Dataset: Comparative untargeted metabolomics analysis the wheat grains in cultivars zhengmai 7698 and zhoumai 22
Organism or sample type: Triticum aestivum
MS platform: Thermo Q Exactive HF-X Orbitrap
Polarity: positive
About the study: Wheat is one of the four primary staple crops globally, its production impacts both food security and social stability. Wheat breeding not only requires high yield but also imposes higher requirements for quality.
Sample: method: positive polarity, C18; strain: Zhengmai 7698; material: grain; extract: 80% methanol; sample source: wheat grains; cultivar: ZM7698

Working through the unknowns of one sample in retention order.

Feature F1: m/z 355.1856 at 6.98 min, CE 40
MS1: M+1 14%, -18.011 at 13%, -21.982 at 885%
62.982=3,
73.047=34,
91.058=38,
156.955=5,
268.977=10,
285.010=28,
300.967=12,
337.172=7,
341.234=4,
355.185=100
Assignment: Probably not a sample metabolite as such: calcium adduct ion, CaC17H33NO2S+. (p = 0.83)

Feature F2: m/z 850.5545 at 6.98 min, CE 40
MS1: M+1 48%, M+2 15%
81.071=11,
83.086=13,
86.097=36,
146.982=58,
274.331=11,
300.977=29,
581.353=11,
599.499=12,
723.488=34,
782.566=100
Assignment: By mass alone: 86.097 C5H12N+, 83.086 C6H11+, 81.071 C6H9+.

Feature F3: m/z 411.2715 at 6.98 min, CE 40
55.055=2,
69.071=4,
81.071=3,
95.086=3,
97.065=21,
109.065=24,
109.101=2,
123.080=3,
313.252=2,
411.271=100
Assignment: By mass alone: 109.101 C8H13+, 97.065 C6H9O+, 95.086 C7H11+, 81.071 C6H9+, 69.071 C5H9+, 55.055 C4H7+. Formula candidates: C27H39OS+ (score 0.13, explains 90%); C21H40NaO6+ (score 0.11, explains 90%). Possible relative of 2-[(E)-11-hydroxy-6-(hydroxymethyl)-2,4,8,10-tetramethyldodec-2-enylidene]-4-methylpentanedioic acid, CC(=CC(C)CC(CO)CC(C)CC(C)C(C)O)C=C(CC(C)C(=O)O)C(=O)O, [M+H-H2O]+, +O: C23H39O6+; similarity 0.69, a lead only. The spectrum may be mixed.

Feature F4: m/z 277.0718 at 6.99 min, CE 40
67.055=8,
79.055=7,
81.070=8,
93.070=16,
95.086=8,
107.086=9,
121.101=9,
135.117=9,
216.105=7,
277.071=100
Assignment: Tentative composition C14H13O6+. The call may need more than this one scan.

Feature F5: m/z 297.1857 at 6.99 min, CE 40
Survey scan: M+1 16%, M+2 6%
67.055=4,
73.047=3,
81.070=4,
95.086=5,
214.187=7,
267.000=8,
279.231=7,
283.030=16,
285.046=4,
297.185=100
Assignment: Probably not a sample metabolite as such: magnesium adduct ion, MgC14H29N2OS+. A better scan would help confirm this. (p = 0.93)

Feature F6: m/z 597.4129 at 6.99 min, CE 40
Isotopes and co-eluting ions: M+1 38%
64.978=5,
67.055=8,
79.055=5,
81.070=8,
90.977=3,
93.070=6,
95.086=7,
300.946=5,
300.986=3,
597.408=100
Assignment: By mass alone: 95.086 C7H11+, 93.070 C7H9+, 81.070 C6H9+, 79.055 C6H7+, 67.055 C5H7+.

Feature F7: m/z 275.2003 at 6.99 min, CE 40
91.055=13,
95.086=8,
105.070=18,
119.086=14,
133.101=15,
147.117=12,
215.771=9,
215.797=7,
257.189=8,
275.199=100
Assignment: Losses from the precursor: H2O to 257.189. By mass alone: 147.117 C11H15+, 133.101 C10H13+, 119.086 C9H11+, 105.070 C8H9+, 95.086 C7H11+, 91.055 C7H7+. The spectrum may be mixed.

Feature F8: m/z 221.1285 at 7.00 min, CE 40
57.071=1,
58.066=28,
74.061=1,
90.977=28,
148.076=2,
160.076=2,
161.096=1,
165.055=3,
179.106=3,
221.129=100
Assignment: [M+H]+ of C12H16N2O2; best candidate, uncertain: O=c1cccc2n1CC1CC2CN(CO)C1. (p = 0.51) The spectrum may be mixed.
Chance of each structure for C12H16N2O2 [M+H]+: O=c1cccc2n1CC1CC2CN(CO)C1: 0.51 | CN1CC2CC(C1)C(O)n1c2cccc1=O: 0.06 | something else: 0.43
Assigned peaks: 221.129 C12H17N2O2+ precursor | 179.106 C11H15O2+ loss of CH2N2 | 161.096 C11H13O+ loss of CH4N2O | 160.076 C10H10NO+ loss of C2H7NO | 148.076 C9H10NO+ loss of C3H7NO | 74.061 C3H8NO+ | 58.066 C3H8N+ | 57.071 C4H9+

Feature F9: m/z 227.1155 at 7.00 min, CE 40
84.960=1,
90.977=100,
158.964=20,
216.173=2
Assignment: The ion is C12H16N2NaO+. This ion alone may not settle the call. Some main peaks are unassigned, so the spectrum may be mixed. The spectrum may be mixed.

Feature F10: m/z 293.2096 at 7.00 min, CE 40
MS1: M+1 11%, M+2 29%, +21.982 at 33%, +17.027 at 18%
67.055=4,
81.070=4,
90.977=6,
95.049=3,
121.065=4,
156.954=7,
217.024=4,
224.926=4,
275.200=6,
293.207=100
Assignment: Losses from the precursor: H2O to 275.200. By mass alone: 95.049 C6H7O+, 81.070 C6H9+, 67.055 C5H7+.

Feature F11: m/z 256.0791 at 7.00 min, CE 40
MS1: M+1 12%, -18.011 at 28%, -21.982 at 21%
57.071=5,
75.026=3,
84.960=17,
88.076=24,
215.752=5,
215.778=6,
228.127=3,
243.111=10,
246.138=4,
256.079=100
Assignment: By mass alone: 88.076 C4H10NO+, 57.071 C4H9+.

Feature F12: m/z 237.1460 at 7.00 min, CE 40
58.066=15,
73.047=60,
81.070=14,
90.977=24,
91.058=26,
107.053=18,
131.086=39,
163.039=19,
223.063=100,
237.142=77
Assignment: Tentative composition C12H22NaO3+. The spectrum may be mixed.

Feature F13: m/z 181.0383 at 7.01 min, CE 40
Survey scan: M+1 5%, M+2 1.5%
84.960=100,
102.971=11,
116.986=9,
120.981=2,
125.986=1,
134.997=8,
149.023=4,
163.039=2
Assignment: Likely inorganic or metal-containing ion. (p = 0.80)

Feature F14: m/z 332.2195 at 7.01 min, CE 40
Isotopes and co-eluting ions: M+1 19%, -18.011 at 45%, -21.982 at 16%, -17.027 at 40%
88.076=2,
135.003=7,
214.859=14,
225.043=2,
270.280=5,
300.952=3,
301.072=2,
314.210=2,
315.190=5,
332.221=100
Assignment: Likely metal adduct ion. A better scan would help confirm this. (p = 0.80)

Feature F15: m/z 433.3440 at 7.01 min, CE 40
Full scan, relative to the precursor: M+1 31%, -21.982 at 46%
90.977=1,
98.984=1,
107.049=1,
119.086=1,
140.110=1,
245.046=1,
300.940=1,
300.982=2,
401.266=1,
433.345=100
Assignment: Tentative composition C29H46NaO+. This ion alone may not settle the call.

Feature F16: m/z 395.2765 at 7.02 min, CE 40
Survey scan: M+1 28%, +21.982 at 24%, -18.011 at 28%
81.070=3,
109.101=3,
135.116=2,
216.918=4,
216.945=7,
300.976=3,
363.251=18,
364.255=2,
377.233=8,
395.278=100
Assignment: Losses from the precursor: CH4O to 363.251. By mass alone: 109.101 C8H13+, 81.070 C6H9+.

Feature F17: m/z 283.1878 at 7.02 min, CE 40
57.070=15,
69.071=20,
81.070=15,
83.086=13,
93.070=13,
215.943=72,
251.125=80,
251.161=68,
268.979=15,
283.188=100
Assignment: Tentative composition C14H28NaO4+. This ion alone may not settle the call. The spectrum may be mixed.

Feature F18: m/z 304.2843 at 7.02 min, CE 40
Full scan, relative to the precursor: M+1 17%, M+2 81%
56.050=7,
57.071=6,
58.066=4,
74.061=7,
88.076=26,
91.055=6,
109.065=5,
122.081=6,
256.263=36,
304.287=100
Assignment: Tentatively N,N-bis(2-hydroxyethyl)tridecan-1-amine oxide, CCCCCCCCCCCCC[N+]([O-])(CCO)CCO or a related isomer (C17H37NO3, [M+H]+). Likely class: Organonitrogen compounds. (p = 0.52).
Chance of each structure for C17H37NO3 [M+H]+: N,N-bis(2-hydroxyethyl)tridecan-1-amine oxide, CCCCCCCCCCCCC[N+]([O-])(CCO)CCO: 0.52 | something else: 0.48
Assigned peaks: 304.287 C17H38NO3+ precursor | 256.263 C16H34NO+ loss of CH4O2 | 122.081 C4H12NO3+ | 109.065 C7H9O+ | 91.055 C7H7+ | 88.076 C4H10NO+ | 74.061 C3H8NO+ | 58.066 C3H8N+ | 57.071 C4H9+ | 56.050 C3H6N+

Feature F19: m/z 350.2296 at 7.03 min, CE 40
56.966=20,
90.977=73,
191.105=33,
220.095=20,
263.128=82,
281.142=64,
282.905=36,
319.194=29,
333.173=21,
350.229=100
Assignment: Tentative composition C18H33NNaO4+. This ion alone may not settle the call. Some main peaks are unassigned, so the spectrum may be mixed. The spectrum may be mixed.

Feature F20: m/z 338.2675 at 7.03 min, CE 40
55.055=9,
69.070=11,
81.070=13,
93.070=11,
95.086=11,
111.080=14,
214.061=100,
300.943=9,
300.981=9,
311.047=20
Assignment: Tentative composition C20H36NO3+. A better scan would help confirm this. Some main peaks are unassigned, so the spectrum may be mixed. The spectrum may be mixed.

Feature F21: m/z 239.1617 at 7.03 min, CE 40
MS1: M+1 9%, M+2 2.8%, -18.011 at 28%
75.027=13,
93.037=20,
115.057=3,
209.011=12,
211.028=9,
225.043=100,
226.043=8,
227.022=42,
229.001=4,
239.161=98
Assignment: Likely siloxane background ion. (p = 0.95)

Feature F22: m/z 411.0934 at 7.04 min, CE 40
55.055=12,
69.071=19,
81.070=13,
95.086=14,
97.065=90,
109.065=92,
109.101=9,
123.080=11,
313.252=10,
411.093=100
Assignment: By mass alone: 109.101 C8H13+, 109.065 C7H9O+, 97.065 C6H9O+, 95.086 C7H11+, 81.070 C6H9+, 69.071 C5H9+, 55.055 C4H7+. Formula candidates: C18H19O11+ (score 0.38, explains 82%); C19H15N4O7+ (score 0.13, explains 85%). The spectrum may be mixed.

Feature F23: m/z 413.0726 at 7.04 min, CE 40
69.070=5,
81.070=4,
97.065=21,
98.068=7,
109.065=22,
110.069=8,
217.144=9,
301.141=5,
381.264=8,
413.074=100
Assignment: By mass alone: 109.065 C7H9O+, 97.065 C6H9O+, 81.070 C6H9+, 69.070 C5H9+. The spectrum may be mixed.

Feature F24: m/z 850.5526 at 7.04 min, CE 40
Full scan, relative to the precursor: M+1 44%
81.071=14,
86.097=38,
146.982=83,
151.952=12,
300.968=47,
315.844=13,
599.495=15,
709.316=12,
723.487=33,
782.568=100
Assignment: By mass alone: 86.097 C5H12N+, 81.071 C6H9+.

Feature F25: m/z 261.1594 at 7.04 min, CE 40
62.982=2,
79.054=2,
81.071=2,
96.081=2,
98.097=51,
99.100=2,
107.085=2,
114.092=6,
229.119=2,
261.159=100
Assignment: Likely formula C15H20N2O2 ([M+H]+, ion C15H21N2O2+). (p = 0.85) The spectrum may be mixed.
Chance of each structure for C15H20N2O2 [M+H]+: Baptifoline, O=c1cccc2n1CC1CC2CN2CCC(O)CC12: 0.06 | O=c1cccc2n1CC1CC2CN2CCCCC12O: 0.06 | something else: 0.88
Assigned peaks: 261.159 C15H21N2O2+ precursor | 114.092 C6H12NO+ | 107.085 C8H11+ | 98.097 C6H12N+ | 96.081 C6H10N+

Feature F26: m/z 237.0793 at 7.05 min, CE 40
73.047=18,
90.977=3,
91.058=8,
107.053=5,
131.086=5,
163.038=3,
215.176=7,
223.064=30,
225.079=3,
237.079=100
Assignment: Likely siloxane background ion. (p = 0.95) The spectrum may be mixed.

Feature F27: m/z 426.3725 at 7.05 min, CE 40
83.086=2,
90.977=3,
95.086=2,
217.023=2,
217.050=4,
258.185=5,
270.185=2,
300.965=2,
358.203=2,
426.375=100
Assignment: Tentative composition C29H48NO+. A better scan would help confirm this. The spectrum may be mixed.

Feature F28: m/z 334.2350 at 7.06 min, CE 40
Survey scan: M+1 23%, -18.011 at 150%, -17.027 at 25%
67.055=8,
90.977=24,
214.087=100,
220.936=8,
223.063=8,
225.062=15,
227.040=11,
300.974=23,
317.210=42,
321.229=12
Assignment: Losses from the precursor: NH3 to 317.210. By mass alone: 67.055 C5H7+.

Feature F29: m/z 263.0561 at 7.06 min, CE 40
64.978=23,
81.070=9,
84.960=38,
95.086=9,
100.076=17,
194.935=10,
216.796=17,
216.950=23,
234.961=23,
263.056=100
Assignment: By mass alone: 100.076 C5H10NO+. The spectrum may be mixed.

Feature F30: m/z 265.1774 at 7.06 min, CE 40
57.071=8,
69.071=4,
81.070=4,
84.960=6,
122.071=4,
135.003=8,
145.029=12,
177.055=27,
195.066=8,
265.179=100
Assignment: Tentative composition C14H26NaO3+. A better scan would help confirm this. The spectrum may be mixed.
